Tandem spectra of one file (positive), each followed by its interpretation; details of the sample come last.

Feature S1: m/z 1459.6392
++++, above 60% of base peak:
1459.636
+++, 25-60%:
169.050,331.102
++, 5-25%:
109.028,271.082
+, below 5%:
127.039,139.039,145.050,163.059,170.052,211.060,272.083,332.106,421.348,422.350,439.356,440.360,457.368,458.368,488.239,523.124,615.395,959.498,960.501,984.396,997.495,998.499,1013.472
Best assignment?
Small ions: 169.050 C8H9O4+, 127.039 C6H7O3+, 109.028 C6H5O2+. Formula: undetermined. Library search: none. It comes off at 322 s.

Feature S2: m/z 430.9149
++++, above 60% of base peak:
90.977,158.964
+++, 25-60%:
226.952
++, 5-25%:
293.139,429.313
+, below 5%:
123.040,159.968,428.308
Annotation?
Probably not a sample metabolite as such: salt cluster ion, C6H6O12Na7+. It comes off at 692 s.

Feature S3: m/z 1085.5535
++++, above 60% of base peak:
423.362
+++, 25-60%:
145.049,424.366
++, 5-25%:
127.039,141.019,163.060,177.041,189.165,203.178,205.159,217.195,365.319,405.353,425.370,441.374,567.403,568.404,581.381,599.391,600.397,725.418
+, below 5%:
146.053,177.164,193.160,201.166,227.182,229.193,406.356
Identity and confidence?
Tentatively CC1=C(O)C(=O)CC(OC2CC(C)(C)CC3C4=CCC5C6(C)CCC(OC7OC(C(=O)O)C(O)C(O)C7OC7OC(CO)C(O)C(O)C7OC7OC(CO)C(O)C(O)C7O)C(C)(CO)C6CCC5(C)C4(C)CCC23C)O1 or a related isomer (C54H84O22, [M+H]+). Class: Prenol lipids. It comes off at 360 s.
Candidates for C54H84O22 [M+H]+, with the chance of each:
CC1=C(O)C(=O)CC(OC2CC(C)(C)CC3C4=CCC5C6(C)CCC(OC7OC(C(=O)O)C(O)C(O)C7OC7OC(CO)C(O)C(O)C7OC7OC(CO)C(O)C(O)C7O)C(C)(CO)C6CCC5(C)C4(C)CCC23C)O1: 70%
CC1=C(O)C(=O)CC(OC23CCC(C)(C)CC2C2=CCC4C5(C)CCC(OC6OC(C(=O)O)C(O)C(O)C6OC6OC(CO)C(O)C(O)C6OC6OC(CO)C(O)C(O)C6O)C(C)(CO)C5CCC4(C)C2(C)CC3C)O1: 7%
none of these: 23%
Peak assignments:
725.418 C31H65O18+
441.374 C30H49O2+
423.362 C30H47O+
405.353 C30H45+
365.319 C27H41+
217.195 C16H25+
205.159 C14H21O+
193.160 C13H21O+
189.165 C14H21+
177.164 C13H21+
163.060 C6H11O5+
145.049 C6H9O4+
141.019 C6H5O4+
127.039 C6H7O3+

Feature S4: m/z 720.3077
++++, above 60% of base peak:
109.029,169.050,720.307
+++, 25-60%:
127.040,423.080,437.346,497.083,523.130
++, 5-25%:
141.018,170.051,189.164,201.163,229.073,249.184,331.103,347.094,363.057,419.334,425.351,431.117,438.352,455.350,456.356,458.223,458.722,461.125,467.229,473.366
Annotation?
Ion formula probably C32H50NO17+. It comes off at 308 s.
Peak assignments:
720.307 C32H50NO17+ (precursor)
523.130 C20H27O16+
467.229 C24H35O9+
458.223 C18H36NO12+
431.117 C18H23O12+
363.057 C13H15O12+
347.094 C24H13NO2+•
331.103 C14H19O9+
229.073 C13H11NO3+•
189.164 C14H21+
169.050 C8H9O4+
141.018 C6H5O4+
127.040 C6H7O3+
109.029 C6H5O2+

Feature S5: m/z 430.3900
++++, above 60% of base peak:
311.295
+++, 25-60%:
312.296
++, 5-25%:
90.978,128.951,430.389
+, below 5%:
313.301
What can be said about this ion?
Tentatively bis(2-hydroxyethyl)-methyl-(2-octadecanoyloxyethyl)azanium, CCCCCCCCCCCCCCCCCC(=O)OCC[N+](C)(CCO)CCO or a related isomer (C25H52NO4, [M]+). It comes off at 495 s.
Candidates, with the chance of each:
bis(2-hydroxyethyl)-methyl-(2-octadecanoyloxyethyl)azanium, CCCCCCCCCCCCCCCCCC(=O)OCC[N+](C)(CCO)CCO as [M]+: 62%
2-(2-prop-2-enoxyethoxy)ethyl octadecanoate, C=CCOCCOCCOC(=O)CCCCCCCCCCCCCCCCC as [M+NH4]+: 4%
2-[2-[2-(methylamino)ethoxy]ethoxy]ethyl octadecanoate, CCCCCCCCCCCCCCCCCC(=O)OCCOCCOCCNC as [M+H]+: 3%
none of these: 31%
Peak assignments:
430.389 C25H52NO4+ (precursor)
311.295 C20H39O2+

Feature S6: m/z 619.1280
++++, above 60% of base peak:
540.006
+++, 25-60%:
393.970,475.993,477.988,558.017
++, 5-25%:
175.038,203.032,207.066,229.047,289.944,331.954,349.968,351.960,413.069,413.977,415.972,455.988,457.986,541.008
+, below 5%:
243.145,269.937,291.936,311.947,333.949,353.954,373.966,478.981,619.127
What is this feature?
Reads as inorganic or metal-containing ion. It comes off at 234 s.

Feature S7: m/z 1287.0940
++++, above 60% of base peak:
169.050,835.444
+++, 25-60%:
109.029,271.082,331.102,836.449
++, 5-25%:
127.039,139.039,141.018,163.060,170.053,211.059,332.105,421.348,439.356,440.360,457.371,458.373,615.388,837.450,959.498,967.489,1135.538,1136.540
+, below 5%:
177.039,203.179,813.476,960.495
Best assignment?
Small ions: 163.060 C6H11O5+, 141.018 C6H5O4+, 139.039 C7H7O3+, 127.039 C6H7O3+. Formula: undetermined. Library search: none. It comes off at 334 s.

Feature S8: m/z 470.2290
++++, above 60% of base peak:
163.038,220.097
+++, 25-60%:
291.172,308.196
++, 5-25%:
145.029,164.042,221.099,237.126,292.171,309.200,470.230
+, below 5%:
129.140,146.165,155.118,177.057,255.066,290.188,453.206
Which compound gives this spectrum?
Tentatively NCCCN(CCCCNC(=O)C=Cc1ccc(O)c(O)c1)C(=O)C=Cc1ccc(O)c(O)c1 or a related isomer (C25H31N3O6, [M+H]+). It comes off at 208 s.
Candidates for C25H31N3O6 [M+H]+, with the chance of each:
Di-caffeoyl-spermidine, O=C(C=Cc1ccc(O)c(O)c1)NCCCCNCCCNC(=O)C=Cc1ccc(O)c(O)c1: 30%
NCCCCN(CCCNC(=O)C=Cc1ccc(O)c(O)c1)C(=O)C=Cc1ccc(O)c(O)c1: 11%
NCCCN(CCCCNC(=O)C=Cc1ccc(O)c(O)c1)C(=O)C=Cc1ccc(O)c(O)c1: 6%
none of these: 53%
Peak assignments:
470.230 C25H32N3O6+ (precursor)
308.196 C16H26N3O3+
291.172 C19H21N3+•
237.126 C15H15N3+•
220.097 C12H14NO3+
163.038 C9H7O3+
155.118 C8H15N2O+
145.029 C9H5O2+

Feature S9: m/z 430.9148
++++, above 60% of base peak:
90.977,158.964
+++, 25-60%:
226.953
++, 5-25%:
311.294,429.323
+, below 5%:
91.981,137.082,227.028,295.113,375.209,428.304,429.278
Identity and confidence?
Probably not a sample metabolite as such: salt cluster ion, C6H6O12Na7+. It comes off at 724 s.

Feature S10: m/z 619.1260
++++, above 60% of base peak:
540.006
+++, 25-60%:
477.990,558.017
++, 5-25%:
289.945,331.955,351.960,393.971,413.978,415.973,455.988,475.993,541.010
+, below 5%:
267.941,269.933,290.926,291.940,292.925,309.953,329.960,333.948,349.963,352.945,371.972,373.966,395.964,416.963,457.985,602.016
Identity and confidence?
Reads as inorganic or metal-containing ion. It comes off at 205 s.

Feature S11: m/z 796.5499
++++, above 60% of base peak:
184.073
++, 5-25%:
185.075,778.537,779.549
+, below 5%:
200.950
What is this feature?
Probably PC 36:5;O, C44H78NO9P, as [M+H]+. It comes off at 539 s.
Peak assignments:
778.537 C44H77NO8P+
184.073 C5H15NO4P+

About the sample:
Source given for the study: food metagenome
MS platform: maXis
Run details: extract: methanol; material: corn-soy blend plus; method: C18 RP-UHPLC maXis positive
Data set: Peanut powders and RUSF
Tags: food
Accession: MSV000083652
